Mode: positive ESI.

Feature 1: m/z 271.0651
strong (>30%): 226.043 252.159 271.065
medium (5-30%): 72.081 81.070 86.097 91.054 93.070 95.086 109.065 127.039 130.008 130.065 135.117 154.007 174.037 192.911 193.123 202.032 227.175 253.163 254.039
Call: C13H11N4OS+; most likely C13H10N4OS as [M+H]+. No structure assigned. Retention 2.9 min.
Assigned peaks: 91.054 = C7H7+ loss of C6H4N4OS; 130.008 = C3H4N3OS+ loss of C10H7N; 130.065 = C9H8N+ loss of C4H3N3OS; 154.007 = C5H4N3OS+ loss of C8H7N; 174.037 = C10H8NS+ loss of C3H3N3O; 202.032 = C11H8NOS+ loss of C2H3N3; 226.043 = C12H8N3S+ loss of CH3NO; 254.039 = C13H8N3OS+ loss of NH3; 271.065 = precursor

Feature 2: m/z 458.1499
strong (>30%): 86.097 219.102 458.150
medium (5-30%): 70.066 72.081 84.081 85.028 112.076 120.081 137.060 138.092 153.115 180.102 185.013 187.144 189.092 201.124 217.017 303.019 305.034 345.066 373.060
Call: [M+H]+ of C21H23N5O5S, probably COC1=CC(=Cc2c(N)n3nc(CC(=O)N4CCCCC4)sc3nc2=O)C=C(OC)C1=O. Retention 2.9 min.
Assigned peaks: 70.066 = C4H8N+; 72.081 = C4H10N+; 84.081 = C5H10N+ tetrahydropyridinium (piperidine type); 85.028 = C4H5O2+; 86.097 = C5H12N+ from *N1CCCCC1; 112.076 = C6H10NO+ from *C(=O)N1CCCCC1; 120.081 = C8H10N+; 137.060 = C8H9O2+; 138.092 = C8H12NO+; 180.102 = C10H14NO2+; 185.013 = C5H5N4O2S+; 189.092 = C12H13O2+; 201.124 = C9H17N2O3+; 217.017 = C8H9O5S+; 219.102 = C13H15O3+; 303.019 = C12H7N4O4S+ loss of C9H17NO; 305.034 = C12H9N4O4S+ loss of C9H15NO; 345.066 = C15H13N4O4S+ from *Cc1nn2c(N)c(C=C3C=C(OC)C(=O)C(OC)=C3)c(=O)nc2s1; 373.060 = C16H13N4O5S+ loss of C5H11N; 458.150 = precursor
Candidates for C21H23N5O5S [M+H]+, with the chance of each: COC1=CC(=Cc2c(N)n3nc(CC(=O)N4CCCCC4)sc3nc2=O)C=C(OC)C1=O (0.70); something else (0.30)

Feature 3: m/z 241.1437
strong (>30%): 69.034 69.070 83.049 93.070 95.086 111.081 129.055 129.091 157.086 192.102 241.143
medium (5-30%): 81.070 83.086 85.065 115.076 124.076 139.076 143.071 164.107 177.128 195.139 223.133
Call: C13H21O4+; most likely C13H20O4 as [M+H]+. No structure assigned. Retention 2.9 min.
Assigned peaks: 69.034 = C4H5O+ loss of C9H16O3; 69.070 = C5H9+ loss of C8H12O4; 81.070 = C6H9+ loss of C7H12O4; 83.049 = C5H7O+ loss of C8H14O3; 83.086 = C6H11+ loss of C7H10O4; 85.065 = C5H9O+ loss of C8H12O3; 93.070 = C7H9+ loss of C6H12O4; 95.086 = C7H11+ loss of C6H10O4; 111.081 = C7H11O+ loss of C6H10O3; 115.076 = C6H11O2+ loss of C7H10O2; 129.055 = C6H9O3+ loss of C7H12O; 129.091 = C7H13O2+ loss of C6H8O2; 139.076 = C8H11O2+ loss of C5H10O2; 143.071 = C7H11O3+ loss of C6H10O; 157.086 = C8H13O3+ loss of C5H8O; 177.128 = C12H17O+ loss of CH2O2 + H2O; 195.139 = C12H19O2+ loss of CH2O2; 223.133 = C13H19O3+ loss of H2O; 241.143 = precursor

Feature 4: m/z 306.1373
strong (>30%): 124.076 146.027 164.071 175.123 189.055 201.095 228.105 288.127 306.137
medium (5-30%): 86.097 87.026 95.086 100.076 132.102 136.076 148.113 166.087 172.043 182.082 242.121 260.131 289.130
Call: C13H24NO5S+; most likely C13H23NO5S as [M+H]+. No structure assigned. Retention 2.9 min.
Assigned peaks: 86.097 = C5H12N+; 87.026 = C4H7S+; 95.086 = C7H11+; 100.076 = C5H10NO+; 124.076 = C7H10NO+ loss of C6H14O4S; 132.102 = C6H14NO2+ loss of C7H10O3S; 136.076 = C8H10NO+ loss of C5H14O4S; 146.027 = C5H8NO2S+ loss of C8H16O3; 148.113 = C10H14N+ loss of C3H10O5S; 164.071 = C9H10NO2+ loss of C4H14O3S; 166.087 = C9H12NO2+ loss of C4H12O3S; 172.043 = C7H10NO2S+ loss of C6H14O3; 182.082 = C9H12NO3+ loss of C4H12O2S; 201.095 = C10H17O2S+ loss of C3H7NO3; 228.105 = C11H18NO2S+ loss of C2H6O3; 242.121 = C12H20NO2S+ loss of CH2O2 + H2O; 260.131 = C12H22NO3S+ loss of CH2O2; 288.127 = C13H22NO4S+ loss of H2O; 306.137 = precursor

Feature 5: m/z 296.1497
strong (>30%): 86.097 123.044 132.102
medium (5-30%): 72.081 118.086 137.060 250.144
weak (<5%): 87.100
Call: Tentatively CCC(C)C(NC(=O)CCc1ccc(O)c(O)c1)C(=O)O or a related isomer (C15H21NO5, [M+H]+). Retention 2.9 min.
Assigned peaks: 72.081 = C4H10N+; 86.097 = C5H12N+; 118.086 = C5H12NO2+ loss of C10H10O3; 123.044 = C7H7O2+ loss of C8H15NO3; 132.102 = C6H14NO2+ loss of C9H8O3; 137.060 = C8H9O2+ loss of C7H13NO3; 250.144 = C14H20NO3+ loss of CH2O2
Candidates for C15H21NO5 [M+H]+, with the chance of each: CCC(C)C(NC(=O)CCc1ccc(O)c(O)c1)C(=O)O (0.40); CC(C)CC(NC(=O)CCc1ccc(O)c(O)c1)C(=O)O (0.04); something else (0.56)

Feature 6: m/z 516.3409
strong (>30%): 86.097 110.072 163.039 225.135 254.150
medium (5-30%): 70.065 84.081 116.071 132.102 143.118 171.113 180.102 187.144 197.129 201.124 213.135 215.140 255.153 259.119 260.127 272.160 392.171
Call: Low-mass fragments fit 171.113 C8H15N2O2+, 143.118 C7H15N2O+, 132.102 C6H14NO2+, 116.071 C5H10NO2+, 110.072 C5H8N3+, 86.097 C5H12N+, 84.081 C5H10N+, 70.065 C4H8N+. Possible markers: 110.072 (histidine immonium), 86.097 (leucine or isoleucine immonium), 70.065 (proline immonium). No confident formula. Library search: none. Retention 3.0 min.

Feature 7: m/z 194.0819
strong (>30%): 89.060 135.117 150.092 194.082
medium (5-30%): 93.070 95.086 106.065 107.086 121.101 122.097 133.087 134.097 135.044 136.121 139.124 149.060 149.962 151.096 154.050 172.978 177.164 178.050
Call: Losses from the precursor: CO2 to 150.092. Low-mass fragments fit 154.050 C7H8NO3+, 150.092 C9H12NO+, 134.097 C9H12N+, 122.097 C8H12N+, 107.086 C8H11+, 106.065 C7H8N+, 95.086 C7H11+, 93.070 C7H9+. No confident formula. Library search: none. Retention 3.0 min.

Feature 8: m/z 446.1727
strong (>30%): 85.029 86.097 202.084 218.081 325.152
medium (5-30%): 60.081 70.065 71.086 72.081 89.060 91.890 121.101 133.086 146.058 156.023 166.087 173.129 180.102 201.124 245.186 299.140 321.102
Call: Low-mass fragments fit 173.129 C8H17N2O2+, 166.087 C9H12NO2+, 133.086 C6H13O3+, 121.101 C9H13+, 89.060 C4H9O2+, 86.097 C5H12N+, 85.029 C4H5O2+, 72.081 C4H10N+, 71.086 C5H11+, 70.065 C4H8N+, 60.081 C3H10N+. Possible markers: 133.086 (polyethylene glycol unit), 89.060 (polyethylene glycol unit), 86.097 (leucine or isoleucine immonium). Formula candidates: C15H33N3O8PS+ 0.10; C20H29N3NaO5S+ 0.08. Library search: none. Retention 3.0 min.

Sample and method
Sample origin: Homo sapiens
Mass spectrometer: Q Exactive
Preparation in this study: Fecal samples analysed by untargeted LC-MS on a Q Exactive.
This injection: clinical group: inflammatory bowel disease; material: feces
Project: IBD Stool Samples Metabolomics
Tags: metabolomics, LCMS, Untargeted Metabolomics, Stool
